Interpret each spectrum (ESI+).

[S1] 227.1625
mid-size peaks, 10-30% at m/z 149.1327 [C11H17+ (loss of C2H6O3)], 186.1854.
big peaks, above 30% of base peak at m/z 90.9767, 95.0856 [C7H11+], 100.1121, 107.0856 [C8H11+], 109.1012 [C8H13+], 121.1012 [C9H13+], 139.0754 [C8H11O2+ (loss of C5H12O)], 151.1483 [C11H19+ (loss of C2H4O3)].
Tentative composition C13H23O3+. It comes off at 9.7 min.

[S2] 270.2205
small peaks, below 10% at m/z 81.0699 [C6H9+], 95.0856 [C7H11+], 109.1010 [C8H13+], 157.0886 [C11H11N+•], 158.1903, 211.1120, 229.1588, 253.1223, 253.1585.
big peaks, above 30% of base peak at m/z 270.2213 [C19H28N+ (precursor)].
Tentative composition C19H28N+. It comes off at 9.7 min.

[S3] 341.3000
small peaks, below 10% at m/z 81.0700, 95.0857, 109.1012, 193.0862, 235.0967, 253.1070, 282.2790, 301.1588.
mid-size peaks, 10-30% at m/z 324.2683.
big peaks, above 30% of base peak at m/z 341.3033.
By mass alone: 109.1012 C8H13+, 95.0857 C7H11+, 81.0700 C6H9+. It comes off at 9.7 min.

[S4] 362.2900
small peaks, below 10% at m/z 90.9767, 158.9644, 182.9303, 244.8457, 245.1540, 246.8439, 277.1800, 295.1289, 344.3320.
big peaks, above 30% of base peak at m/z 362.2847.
Unknown. It comes off at 9.7 min.

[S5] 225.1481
mid-size peaks, 10-30% at m/z 81.0701 [C6H9+], 95.0856 [C7H11+], 123.0804 [C8H11O+], 123.1168 [C9H15+], 138.0994, 151.1118 [C10H15O+ (loss of C3H6O2)], 189.1636.
big peaks, above 30% of base peak at m/z 109.0648 [C7H9O+], 109.1012 [C8H13+], 137.0961 [C9H13O+ (loss of C4H8O2)].
C13H21O3+; most likely C13H20O3 as [M+H]+. No structure assigned. It comes off at 9.5 min.

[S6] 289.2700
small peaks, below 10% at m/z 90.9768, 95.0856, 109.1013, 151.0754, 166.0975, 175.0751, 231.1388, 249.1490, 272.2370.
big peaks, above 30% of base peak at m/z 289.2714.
Unknown. It comes off at 9.5 min.

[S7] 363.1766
small peaks, below 10% at m/z 109.1013 [C8H13+], 149.0234 [C8H5O3+], 158.9640, 346.2544.
mid-size peaks, 10-30% at m/z 90.9767, 175.0730 [C9H12NaO2+], 233.0779 [C11H14NaO4+], 249.1065.
big peaks, above 30% of base peak at m/z 248.1017 [C12H17NaO4+•], 363.1781 [C18H28NaO6+ (precursor)].
C18H28NaO6+; most likely C18H28O6 as [M+Na]+. No structure assigned. It comes off at 9.3 min.

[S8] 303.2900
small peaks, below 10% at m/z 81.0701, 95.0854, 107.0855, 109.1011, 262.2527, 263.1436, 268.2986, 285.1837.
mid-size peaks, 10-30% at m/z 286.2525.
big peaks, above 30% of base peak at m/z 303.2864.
By mass alone: 95.0854 C7H11+, 81.0701 C6H9+. It comes off at 9.7 min.

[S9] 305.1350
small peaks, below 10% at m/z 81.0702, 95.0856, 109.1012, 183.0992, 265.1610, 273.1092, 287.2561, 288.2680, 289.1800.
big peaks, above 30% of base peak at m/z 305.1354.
Tentative composition C15H22NaO5+. The call may need more than this one scan. It comes off at 9.6 min.

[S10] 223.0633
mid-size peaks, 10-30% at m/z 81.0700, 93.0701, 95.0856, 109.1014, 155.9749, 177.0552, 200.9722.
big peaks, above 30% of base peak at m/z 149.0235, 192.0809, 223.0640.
By mass alone: 95.0856 C7H11+, 93.0701 C7H9+, 81.0700 C6H9+. It comes off at 9.9 min.

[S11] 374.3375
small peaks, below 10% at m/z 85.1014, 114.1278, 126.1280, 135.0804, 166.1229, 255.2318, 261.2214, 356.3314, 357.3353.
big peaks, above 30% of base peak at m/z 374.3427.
By mass alone: 126.1280 C8H16N+, 114.1278 C7H16N+, 85.1014 C6H13+. It comes off at 9.9 min.

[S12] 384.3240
small peaks, below 10% at m/z 81.0698 [C6H9+], 95.0856 [C7H11+], 109.1011 [C8H13+], 133.1006 [C10H13+], 268.2634 [C17H34NO+], 282.2442, 343.1285, 366.3161 [C26H40N+ (loss of H2O)], 367.3202.
big peaks, above 30% of base peak at m/z 384.3252 [C26H42NO+ (precursor)].
Tentative composition C26H42NO+. A better scan would help confirm this. It comes off at 9.8 min.

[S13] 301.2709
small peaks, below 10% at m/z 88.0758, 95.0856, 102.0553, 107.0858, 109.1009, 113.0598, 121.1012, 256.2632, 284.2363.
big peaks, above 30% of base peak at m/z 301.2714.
By mass alone: 95.0856 C7H11+, 88.0758 C4H10NO+. It comes off at 9.3 min.

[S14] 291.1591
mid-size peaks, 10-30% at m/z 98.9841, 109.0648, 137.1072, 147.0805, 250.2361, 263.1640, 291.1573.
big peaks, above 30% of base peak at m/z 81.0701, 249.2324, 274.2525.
Tentative composition C17H23O4+. Much of the strong signal is not assigned to this ion. It comes off at 9.4 min.

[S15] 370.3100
small peaks, below 10% at m/z 95.0855 [C7H11+], 124.0871, 191.0474, 244.1333, 330.2108, 353.3047.
mid-size peaks, 10-30% at m/z 268.2633 [C17H34NO+], 329.2078, 352.2997 [C25H38N+ (loss of H2O)].
big peaks, above 30% of base peak at m/z 370.3094 [C25H40NO+ (precursor)].
Tentative composition C25H40NO+. It comes off at 9.7 min.

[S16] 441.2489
small peaks, below 10% at m/z 153.0547 [C8H9O3+], 191.1067 [C12H15O2+], 210.1207, 294.1775, 423.2379 [C23H35O7+ (loss of H2O)].
mid-size peaks, 10-30% at m/z 181.0495 [C9H9O4+], 238.1155, 293.1743 [C17H25O4+].
big peaks, above 30% of base peak at m/z 209.1173 [C12H17O3+], 237.1122 [C13H17O4+].
Tentative composition C23H37O8+. It comes off at 9.6 min.

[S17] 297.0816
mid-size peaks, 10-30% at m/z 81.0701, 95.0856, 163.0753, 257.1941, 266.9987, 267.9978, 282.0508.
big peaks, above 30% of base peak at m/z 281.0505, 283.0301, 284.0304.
By mass alone: 95.0856 C7H11+, 81.0701 C6H9+. It comes off at 9.9 min.

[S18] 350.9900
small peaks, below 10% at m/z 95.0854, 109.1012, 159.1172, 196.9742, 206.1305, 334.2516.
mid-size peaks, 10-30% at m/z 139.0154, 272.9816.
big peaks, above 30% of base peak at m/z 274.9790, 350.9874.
By mass alone: 109.1012 C8H13+, 95.0854 C7H11+. It comes off at 9.3 min.

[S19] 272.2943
small peaks, below 10% at m/z 81.0701 [C6H9+], 85.1013 [C6H13+], 95.0859 [C7H11+], 135.0805, 213.1280, 237.1851, 254.2843 [C17H36N+ (loss of H2O)], 255.1738, 256.1280.
big peaks, above 30% of base peak at m/z 272.2945 [C17H38NO+ (precursor)].
C17H38NO+; most likely C17H37NO as [M+H]+. No structure assigned. It comes off at 9.8 min.
Chance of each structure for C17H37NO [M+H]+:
  N-heptadecylhydroxylamine, CCCCCCCCCCCCCCCCCNO (0.25)
  CCCCCCCCCCCCCC(C)NCCO (in silico) (0.07)
  other (0.68)

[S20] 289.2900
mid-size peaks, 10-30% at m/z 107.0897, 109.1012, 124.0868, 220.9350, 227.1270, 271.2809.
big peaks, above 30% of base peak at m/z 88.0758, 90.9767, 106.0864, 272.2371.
Mass differences fit H2O to 271.2809. By mass alone: 109.1012 C8H13+, 88.0758 C4H10NO+. It comes off at 9.1 min.

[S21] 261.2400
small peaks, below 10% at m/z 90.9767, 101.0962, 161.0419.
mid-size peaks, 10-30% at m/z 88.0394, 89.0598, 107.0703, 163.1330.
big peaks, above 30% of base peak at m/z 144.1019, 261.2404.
Unassigned. It comes off at 9.1 min.

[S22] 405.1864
small peaks, below 10% at m/z 81.0700 [C6H9+], 93.0696 [C7H9+], 123.0802 [C8H11O+], 324.2883, 333.1673, 334.1700, 349.1259 [C14H19F6O3+ (loss of C4H8)], 350.1284, 364.1812.
big peaks, above 30% of base peak at m/z 405.1873 [C18H27F6O3+ (precursor)].
Tentative composition C18H27F6O3+. It comes off at 9.5 min.
Chance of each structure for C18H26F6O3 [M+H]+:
  CC1C2CC(CC(OC(=O)OC(C)(C)C)(C(F)(F)F)C(F)(F)F)C(C2)C1C (0.38)
  other (0.62)

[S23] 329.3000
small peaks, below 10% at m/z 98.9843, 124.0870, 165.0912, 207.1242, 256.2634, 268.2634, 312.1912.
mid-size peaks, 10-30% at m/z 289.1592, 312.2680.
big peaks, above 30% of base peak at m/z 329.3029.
Unknown. It comes off at 9.7 min.

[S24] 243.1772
mid-size peaks, 10-30% at m/z 81.0701 [C6H9+], 95.0856 [C7H11+], 97.1012 [C7H13+], 109.1012 [C8H13+], 123.1168 [C9H15+], 151.1483 [C11H19+ (loss of C3H8OS)], 191.1794 [C14H23+ (loss of H4OS)], 225.1274, 227.2008.
big peaks, above 30% of base peak at m/z 243.1771 [C14H27OS+ (precursor)].
C14H27OS+; most likely C14H26OS as [M+H]+. No structure assigned. A better scan would help confirm this. It comes off at 9.7 min.

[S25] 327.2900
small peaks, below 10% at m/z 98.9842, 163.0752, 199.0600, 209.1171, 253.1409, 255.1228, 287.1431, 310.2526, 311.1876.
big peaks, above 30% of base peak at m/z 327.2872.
Unknown. It comes off at 9.5 min.

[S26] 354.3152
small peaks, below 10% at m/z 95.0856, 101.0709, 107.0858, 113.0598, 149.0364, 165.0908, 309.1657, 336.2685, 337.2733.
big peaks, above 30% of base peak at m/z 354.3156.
By mass alone: 107.0858 C8H11+, 101.0709 C4H9N2O+, 95.0856 C7H11+. It comes off at 9.7 min.

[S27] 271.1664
small peaks, below 10% at m/z 85.1014 [C6H13+], 95.0856 [C7H11+], 100.1122, 109.1014 [C8H13+], 173.0966 [C12H13O+ (loss of C4H11NaO)], 195.1379 [C12H19O2+ (loss of C4H5Na)], 229.1593 [C16H21O+ (loss of H3NaO)], 237.1848, 254.2845.
big peaks, above 30% of base peak at m/z 271.1665 [C16H24NaO2+ (precursor)].
C16H24NaO2+; most likely C16H24O2 as [M+Na]+. No structure assigned. It comes off at 9.9 min.

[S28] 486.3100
small peaks, below 10% at m/z 95.0855 [C7H11+], 181.0491 [C9H9O4+].
mid-size peaks, 10-30% at m/z 238.1152, 294.1781, 367.1768, 423.2367 [C23H35O7+ (loss of C2H9NO)], 441.2484 [C23H37O8+ (loss of C2H7N)].
big peaks, above 30% of base peak at m/z 209.1168 [C12H17O3+], 237.1119 [C13H17O4+], 293.1743 [C17H25O4+].
C25H44NO8+; most likely C25H40O8 as [M+NH4]+. No structure assigned. It comes off at 9.6 min.

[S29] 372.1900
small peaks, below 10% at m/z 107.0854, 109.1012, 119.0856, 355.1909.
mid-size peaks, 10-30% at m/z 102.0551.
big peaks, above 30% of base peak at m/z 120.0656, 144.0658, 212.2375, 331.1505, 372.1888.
By mass alone: 144.0658 C6H10NO3+, 120.0656 C4H10NO3+, 119.0856 C9H11+, 109.1012 C8H13+, 107.0854 C8H11+, 102.0551 C4H8NO2+. It comes off at 9.2 min.

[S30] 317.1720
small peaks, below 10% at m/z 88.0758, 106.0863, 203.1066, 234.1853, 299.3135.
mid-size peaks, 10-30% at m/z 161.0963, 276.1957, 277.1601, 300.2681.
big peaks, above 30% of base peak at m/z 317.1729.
Tentative composition C17H26NaO4+. It comes off at 9.8 min.

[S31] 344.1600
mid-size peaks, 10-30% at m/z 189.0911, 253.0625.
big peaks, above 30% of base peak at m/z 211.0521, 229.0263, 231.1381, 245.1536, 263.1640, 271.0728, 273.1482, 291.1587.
Not annotated. It comes off at 9.2 min.

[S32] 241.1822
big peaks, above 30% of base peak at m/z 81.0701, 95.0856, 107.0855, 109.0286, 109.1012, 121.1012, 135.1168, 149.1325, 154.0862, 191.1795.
No confident match or formula. It comes off at 9.5 min.

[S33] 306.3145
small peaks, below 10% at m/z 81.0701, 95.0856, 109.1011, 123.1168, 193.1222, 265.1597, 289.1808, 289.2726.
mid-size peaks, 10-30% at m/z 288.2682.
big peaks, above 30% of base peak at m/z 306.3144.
By mass alone: 123.1168 C9H15+, 109.1011 C8H13+, 95.0856 C7H11+, 81.0701 C6H9+. It comes off at 9.8 min.

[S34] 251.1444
small peaks, below 10% at m/z 95.0856 [C7H11+], 135.0262 [C8H7S+], 178.0766, 191.1059, 220.0432.
mid-size peaks, 10-30% at m/z 149.0421 [C9H9S+], 163.0577 [C10H11S+ (loss of C5H12O)], 191.0880 [C12H15S+ (loss of C3H8O)].
big peaks, above 30% of base peak at m/z 177.0733 [C11H13S+ (loss of C4H10O)], 251.1452 [C15H23OS+ (precursor)].
Tentative composition C15H23OS+. A better scan would help confirm this. It comes off at 9.7 min.

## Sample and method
Source given for the study: environmental samples
Acquired on: Q Exactive
Study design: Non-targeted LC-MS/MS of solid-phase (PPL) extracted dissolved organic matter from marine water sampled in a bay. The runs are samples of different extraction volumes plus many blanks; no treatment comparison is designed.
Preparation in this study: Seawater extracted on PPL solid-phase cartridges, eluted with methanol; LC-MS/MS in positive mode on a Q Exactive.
Material: seawater dissolved organic matter
Extract: PPL solid-phase extraction
Method: positive mode
Study: Marine DOM Hawaii K-Bay Survey
